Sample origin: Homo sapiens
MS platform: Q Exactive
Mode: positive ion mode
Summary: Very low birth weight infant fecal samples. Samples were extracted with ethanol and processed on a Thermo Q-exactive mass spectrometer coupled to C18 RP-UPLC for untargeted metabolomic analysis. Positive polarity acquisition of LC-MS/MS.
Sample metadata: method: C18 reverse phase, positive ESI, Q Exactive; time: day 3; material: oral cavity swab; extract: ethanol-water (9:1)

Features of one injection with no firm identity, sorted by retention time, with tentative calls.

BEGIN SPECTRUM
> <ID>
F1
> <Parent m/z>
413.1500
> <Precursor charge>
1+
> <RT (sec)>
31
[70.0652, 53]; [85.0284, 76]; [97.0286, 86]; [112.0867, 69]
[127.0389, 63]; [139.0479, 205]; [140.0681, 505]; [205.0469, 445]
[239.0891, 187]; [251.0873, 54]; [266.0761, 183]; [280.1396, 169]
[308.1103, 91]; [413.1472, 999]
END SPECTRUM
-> Fragments with one fitting formula: 112.0867 C5H10N3+, 97.0286 C5H5O2+, 85.0284 C4H5O2+, 70.0652 C4H8N+.

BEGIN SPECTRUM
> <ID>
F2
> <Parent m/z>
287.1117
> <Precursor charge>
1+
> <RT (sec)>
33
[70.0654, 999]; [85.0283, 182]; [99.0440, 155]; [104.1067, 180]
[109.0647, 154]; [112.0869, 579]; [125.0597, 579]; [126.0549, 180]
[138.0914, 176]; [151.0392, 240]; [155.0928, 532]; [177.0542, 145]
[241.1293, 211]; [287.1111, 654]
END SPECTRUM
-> Mass differences fit C6H10O5 to 125.0597. Fragments with one fitting formula: 104.1067 C5H14NO+, 85.0283 C4H5O2+, 70.0654 C4H8N+. Commonly read as 104.1067 (choline), 70.0654 (proline immonium), though other structures fit.

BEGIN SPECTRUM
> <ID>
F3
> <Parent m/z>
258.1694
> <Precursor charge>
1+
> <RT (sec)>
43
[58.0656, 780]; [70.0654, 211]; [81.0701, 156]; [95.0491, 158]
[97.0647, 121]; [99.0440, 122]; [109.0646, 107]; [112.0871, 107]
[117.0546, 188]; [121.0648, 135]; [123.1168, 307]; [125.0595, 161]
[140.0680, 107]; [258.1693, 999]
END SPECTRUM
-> Tentative composition C13H24NO4+.

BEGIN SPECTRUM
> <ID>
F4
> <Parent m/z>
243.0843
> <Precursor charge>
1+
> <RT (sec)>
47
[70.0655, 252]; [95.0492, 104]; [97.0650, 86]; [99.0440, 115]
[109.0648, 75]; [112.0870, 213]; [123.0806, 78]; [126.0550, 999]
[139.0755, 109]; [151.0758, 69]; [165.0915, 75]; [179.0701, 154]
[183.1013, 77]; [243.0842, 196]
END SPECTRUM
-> Fragments with one fitting formula: 97.0650 C6H9O+, 70.0655 C4H8N+. Commonly read as 70.0655 (proline immonium), though other structures fit.

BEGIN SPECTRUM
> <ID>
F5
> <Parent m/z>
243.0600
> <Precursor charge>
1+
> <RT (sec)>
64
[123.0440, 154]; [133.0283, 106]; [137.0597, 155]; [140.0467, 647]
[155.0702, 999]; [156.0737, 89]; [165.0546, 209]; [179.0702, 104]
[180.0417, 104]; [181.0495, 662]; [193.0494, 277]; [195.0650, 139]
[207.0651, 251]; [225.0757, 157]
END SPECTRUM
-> Candidate ion formulas, none certain: C9H11N2O6+ 0.10.

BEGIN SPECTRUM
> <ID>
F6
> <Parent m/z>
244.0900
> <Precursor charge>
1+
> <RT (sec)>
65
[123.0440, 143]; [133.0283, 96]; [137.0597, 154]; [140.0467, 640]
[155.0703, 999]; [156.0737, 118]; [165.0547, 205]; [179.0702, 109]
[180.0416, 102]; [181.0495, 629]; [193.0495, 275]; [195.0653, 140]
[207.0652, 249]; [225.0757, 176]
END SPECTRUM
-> No confident match or formula.

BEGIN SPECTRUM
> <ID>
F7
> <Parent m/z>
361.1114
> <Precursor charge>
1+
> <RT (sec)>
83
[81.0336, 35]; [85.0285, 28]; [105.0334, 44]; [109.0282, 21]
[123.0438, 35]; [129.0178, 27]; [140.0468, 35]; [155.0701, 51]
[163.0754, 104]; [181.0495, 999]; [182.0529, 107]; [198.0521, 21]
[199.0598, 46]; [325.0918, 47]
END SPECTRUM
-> Fragment formulas: 181.0495 C9H9O4+, 163.0754 C10H11O2+, 155.0701 C8H11O3+. Tentatively COc1cc(C(=O)OCC2OC(O)C(O)C(O)C2O)cc(OC)c1O or a related isomer (C15H20O10, [M+H]+).
Structure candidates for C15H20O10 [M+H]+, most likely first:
COc1cc(C(=O)OCC2OC(O)C(O)C(O)C2O)cc(OC)c1O (51%)
not listed (49%)

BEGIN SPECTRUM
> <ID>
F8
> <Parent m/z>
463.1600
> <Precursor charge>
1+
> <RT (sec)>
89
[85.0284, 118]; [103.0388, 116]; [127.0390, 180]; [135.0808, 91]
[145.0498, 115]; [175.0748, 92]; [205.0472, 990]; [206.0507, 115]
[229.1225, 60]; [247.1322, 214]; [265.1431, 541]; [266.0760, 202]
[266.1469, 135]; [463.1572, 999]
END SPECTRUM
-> C21H28NaO10+; most likely C21H28O10 as [M+Na]+. No structure assigned. This scan alone may not settle the call.
Structure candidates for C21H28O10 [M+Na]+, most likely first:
COc1cc(C(O)C(CO)Oc2c(OC)cc(C(O)C(O)CO)cc2OC)ccc1O (42%)
not listed (58%)

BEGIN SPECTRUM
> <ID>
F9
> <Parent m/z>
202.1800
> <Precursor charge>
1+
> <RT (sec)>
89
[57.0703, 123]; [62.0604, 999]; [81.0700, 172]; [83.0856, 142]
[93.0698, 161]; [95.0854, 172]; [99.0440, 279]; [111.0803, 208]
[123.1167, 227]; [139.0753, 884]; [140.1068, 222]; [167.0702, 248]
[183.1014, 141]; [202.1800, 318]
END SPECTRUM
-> Peaks explained: 123.1167 C9H15+, 111.0803 C7H11O+, 99.0440 C5H7O2+, 95.0854 C7H11+. Tentative composition C11H24NO2+.

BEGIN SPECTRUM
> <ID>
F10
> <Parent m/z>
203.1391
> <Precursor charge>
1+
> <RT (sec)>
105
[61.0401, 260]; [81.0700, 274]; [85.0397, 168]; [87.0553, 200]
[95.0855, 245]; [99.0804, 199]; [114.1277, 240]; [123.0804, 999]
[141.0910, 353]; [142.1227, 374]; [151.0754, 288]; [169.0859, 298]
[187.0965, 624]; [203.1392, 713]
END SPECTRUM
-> The ion is C9H19N2O3+. This scan alone may not settle the call.

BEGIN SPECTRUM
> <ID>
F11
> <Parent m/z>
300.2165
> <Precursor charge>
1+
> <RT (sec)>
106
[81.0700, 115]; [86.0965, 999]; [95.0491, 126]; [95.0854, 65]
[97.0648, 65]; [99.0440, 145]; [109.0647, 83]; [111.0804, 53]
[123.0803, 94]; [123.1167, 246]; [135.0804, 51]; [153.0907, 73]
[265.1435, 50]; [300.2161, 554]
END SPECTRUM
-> Tentative composition C16H30NO4+.

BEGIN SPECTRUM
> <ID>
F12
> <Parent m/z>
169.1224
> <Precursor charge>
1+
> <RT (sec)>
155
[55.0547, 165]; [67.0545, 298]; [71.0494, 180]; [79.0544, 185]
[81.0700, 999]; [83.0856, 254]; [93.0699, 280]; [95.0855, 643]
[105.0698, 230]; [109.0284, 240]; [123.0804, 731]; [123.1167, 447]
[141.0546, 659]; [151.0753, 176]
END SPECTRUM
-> C10H17O2+; most likely C10H16O2 as [M+H]+. No structure assigned.

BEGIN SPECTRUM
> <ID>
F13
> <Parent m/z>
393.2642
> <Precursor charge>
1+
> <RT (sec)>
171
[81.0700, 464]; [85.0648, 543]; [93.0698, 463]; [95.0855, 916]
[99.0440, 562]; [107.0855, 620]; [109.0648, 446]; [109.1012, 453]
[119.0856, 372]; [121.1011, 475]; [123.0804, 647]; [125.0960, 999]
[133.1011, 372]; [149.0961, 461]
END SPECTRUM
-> Tentative composition C23H37O5+. This scan alone may not settle the call.

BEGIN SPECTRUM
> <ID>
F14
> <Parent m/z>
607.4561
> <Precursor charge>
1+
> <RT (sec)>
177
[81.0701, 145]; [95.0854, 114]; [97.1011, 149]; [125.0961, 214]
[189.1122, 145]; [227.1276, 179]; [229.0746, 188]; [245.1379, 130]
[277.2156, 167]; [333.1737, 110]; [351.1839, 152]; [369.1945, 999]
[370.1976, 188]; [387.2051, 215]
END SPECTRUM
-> Tentative composition C36H63O7+.

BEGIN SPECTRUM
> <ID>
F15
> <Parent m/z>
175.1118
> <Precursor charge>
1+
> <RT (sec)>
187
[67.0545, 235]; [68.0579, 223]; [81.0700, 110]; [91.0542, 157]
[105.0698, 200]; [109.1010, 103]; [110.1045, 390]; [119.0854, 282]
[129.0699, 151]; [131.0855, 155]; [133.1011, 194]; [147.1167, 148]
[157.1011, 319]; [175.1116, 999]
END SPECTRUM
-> The ion is C12H15O+.

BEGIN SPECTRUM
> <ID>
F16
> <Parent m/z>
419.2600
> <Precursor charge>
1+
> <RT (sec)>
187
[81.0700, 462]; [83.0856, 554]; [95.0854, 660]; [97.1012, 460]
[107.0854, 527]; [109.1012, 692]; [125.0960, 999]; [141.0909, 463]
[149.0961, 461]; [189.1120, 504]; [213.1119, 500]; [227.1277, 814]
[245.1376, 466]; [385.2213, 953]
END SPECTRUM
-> Fragments with one fitting formula: 109.1012 C8H13+, 107.0854 C8H11+, 97.1012 C7H13+, 95.0854 C7H11+, 83.0856 C6H11+, 81.0700 C6H9+.

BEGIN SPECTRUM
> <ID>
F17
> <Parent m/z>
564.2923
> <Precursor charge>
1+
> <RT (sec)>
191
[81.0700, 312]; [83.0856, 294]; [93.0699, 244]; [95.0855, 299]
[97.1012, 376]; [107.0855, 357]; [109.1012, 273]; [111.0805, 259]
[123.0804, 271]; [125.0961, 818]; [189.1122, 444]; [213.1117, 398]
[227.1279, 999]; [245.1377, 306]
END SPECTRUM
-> Candidate ion formulas, none certain: C26H47NO10P+ 0.25. Fragments with one fitting formula: 109.1012 C8H13+, 107.0855 C8H11+, 97.1012 C7H13+, 95.0855 C7H11+, 93.0699 C7H9+, 83.0856 C6H11+, 81.0700 C6H9+.

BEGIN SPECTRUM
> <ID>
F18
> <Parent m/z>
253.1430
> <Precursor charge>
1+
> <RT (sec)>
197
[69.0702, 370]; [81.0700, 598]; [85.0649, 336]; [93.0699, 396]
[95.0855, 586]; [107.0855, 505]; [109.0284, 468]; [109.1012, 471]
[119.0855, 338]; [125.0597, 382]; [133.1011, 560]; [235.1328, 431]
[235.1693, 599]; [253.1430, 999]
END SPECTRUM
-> The ion is C14H21O4+.

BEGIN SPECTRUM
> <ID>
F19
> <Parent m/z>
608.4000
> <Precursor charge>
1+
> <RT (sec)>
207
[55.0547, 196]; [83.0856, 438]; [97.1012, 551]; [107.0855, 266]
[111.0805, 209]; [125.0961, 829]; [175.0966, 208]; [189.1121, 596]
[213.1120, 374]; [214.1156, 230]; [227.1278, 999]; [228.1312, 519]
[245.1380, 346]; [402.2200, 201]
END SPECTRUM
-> Fragments with one fitting formula: 107.0855 C8H11+, 97.1012 C7H13+, 83.0856 C6H11+, 55.0547 C4H7+.

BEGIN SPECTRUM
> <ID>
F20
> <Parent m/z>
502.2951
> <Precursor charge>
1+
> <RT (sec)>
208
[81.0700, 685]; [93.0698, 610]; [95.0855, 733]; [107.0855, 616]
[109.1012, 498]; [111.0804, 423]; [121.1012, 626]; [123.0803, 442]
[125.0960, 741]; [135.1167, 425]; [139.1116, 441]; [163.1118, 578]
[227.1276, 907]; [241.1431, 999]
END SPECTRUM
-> Candidate ion formulas, none certain: C32H40NO4+ 0.48. Fragments with one fitting formula: 135.1167 C10H15+, 109.1012 C8H13+, 107.0855 C8H11+, 95.0855 C7H11+, 93.0698 C7H9+, 81.0700 C6H9+.

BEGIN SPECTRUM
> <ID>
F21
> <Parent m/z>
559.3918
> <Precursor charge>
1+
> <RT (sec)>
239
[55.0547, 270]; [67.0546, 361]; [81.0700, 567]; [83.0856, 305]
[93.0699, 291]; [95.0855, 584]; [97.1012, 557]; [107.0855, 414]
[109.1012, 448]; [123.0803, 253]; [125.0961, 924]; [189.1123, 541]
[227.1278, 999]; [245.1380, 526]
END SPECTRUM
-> Fragments with one fitting formula: 109.1012 C8H13+, 107.0855 C8H11+, 97.1012 C7H13+, 95.0855 C7H11+, 93.0699 C7H9+, 83.0856 C6H11+, 81.0700 C6H9+, 67.0546 C5H7+.

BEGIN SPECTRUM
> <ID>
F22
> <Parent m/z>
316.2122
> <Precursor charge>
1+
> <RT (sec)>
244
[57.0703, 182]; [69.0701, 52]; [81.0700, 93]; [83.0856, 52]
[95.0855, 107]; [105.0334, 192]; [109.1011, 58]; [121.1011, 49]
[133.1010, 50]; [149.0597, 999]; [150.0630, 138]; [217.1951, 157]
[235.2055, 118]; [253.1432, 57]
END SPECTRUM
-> Tentative composition C16H30NO5+.

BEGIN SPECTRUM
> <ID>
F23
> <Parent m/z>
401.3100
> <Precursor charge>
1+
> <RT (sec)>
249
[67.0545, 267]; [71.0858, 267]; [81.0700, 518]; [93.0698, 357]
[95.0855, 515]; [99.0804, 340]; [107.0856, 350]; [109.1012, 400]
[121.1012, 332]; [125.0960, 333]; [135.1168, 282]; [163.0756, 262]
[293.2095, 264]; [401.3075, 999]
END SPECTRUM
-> Candidate ion formulas, none certain: C20H41N4O4+ 0.09. Fragments with one fitting formula: 135.1168 C10H15+, 109.1012 C8H13+, 107.0856 C8H11+, 95.0855 C7H11+, 93.0698 C7H9+, 81.0700 C6H9+, 71.0858 C5H11+, 67.0545 C5H7+.

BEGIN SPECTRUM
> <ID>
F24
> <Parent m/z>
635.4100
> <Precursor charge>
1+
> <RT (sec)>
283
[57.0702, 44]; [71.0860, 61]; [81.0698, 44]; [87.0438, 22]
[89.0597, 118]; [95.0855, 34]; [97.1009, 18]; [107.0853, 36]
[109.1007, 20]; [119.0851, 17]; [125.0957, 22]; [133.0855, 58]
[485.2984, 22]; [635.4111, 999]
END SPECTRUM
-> Candidate ion formulas, none certain: C31H59N2O11+ 0.08. Fragments with one fitting formula: 109.1007 C8H13+, 107.0853 C8H11+, 95.0855 C7H11+, 89.0597 C4H9O2+, 87.0438 C4H7O2+, 81.0698 C6H9+, 71.0860 C5H11+, 57.0702 C4H9+. Commonly read as 89.0597 (polyethylene glycol unit), though other structures fit.

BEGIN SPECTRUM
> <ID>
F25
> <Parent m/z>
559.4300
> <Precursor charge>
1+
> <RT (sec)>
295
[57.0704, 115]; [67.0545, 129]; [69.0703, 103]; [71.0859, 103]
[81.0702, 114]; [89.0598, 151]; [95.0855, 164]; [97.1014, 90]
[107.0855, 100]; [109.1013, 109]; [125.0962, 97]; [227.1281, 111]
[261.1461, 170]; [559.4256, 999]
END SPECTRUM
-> Fragments with one fitting formula: 109.1013 C8H13+, 95.0855 C7H11+, 89.0598 C4H9O2+, 81.0702 C6H9+, 71.0859 C5H11+, 69.0703 C5H9+, 67.0545 C5H7+, 57.0704 C4H9+. Commonly read as 89.0598 (polyethylene glycol unit), though other structures fit.

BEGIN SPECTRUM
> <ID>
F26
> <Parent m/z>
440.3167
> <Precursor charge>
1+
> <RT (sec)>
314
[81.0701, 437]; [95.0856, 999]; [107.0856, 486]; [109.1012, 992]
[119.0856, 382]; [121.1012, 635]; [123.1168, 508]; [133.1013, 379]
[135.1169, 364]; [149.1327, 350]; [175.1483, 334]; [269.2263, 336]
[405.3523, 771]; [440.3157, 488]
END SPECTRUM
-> Fragments with one fitting formula: 135.1169 C10H15+, 133.1013 C10H13+, 123.1168 C9H15+, 119.0856 C9H11+, 109.1012 C8H13+, 107.0856 C8H11+, 95.0856 C7H11+, 81.0701 C6H9+.

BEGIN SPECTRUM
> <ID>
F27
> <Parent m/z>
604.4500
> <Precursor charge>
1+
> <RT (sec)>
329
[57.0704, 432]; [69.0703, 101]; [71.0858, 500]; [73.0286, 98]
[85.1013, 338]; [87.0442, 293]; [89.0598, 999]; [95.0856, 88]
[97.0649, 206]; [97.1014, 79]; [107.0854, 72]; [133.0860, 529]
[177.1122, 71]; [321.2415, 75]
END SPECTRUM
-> Fragments with one fitting formula: 95.0856 C7H11+, 89.0598 C4H9O2+, 87.0442 C4H7O2+, 85.1013 C6H13+, 73.0286 C3H5O2+, 71.0858 C5H11+, 69.0703 C5H9+, 57.0704 C4H9+. Commonly read as 89.0598 (polyethylene glycol unit), though other structures fit.

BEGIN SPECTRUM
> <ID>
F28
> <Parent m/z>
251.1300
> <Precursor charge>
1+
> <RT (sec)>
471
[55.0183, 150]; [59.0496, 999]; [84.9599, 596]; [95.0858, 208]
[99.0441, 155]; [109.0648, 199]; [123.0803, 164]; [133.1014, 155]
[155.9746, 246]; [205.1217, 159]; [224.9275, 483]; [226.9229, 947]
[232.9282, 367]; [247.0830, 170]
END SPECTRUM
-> Fragments with one fitting formula: 133.1014 C10H13+, 95.0858 C7H11+, 59.0496 C3H7O+, 55.0183 C3H3O+.

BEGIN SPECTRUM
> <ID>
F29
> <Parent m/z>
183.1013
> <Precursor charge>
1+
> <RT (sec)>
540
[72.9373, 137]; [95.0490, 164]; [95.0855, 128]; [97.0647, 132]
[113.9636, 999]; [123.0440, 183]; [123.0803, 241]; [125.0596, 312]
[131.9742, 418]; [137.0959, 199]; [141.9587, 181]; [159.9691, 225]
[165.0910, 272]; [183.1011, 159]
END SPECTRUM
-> C10H15O3+; most likely C10H14O3 as [M+H]+. No structure assigned.
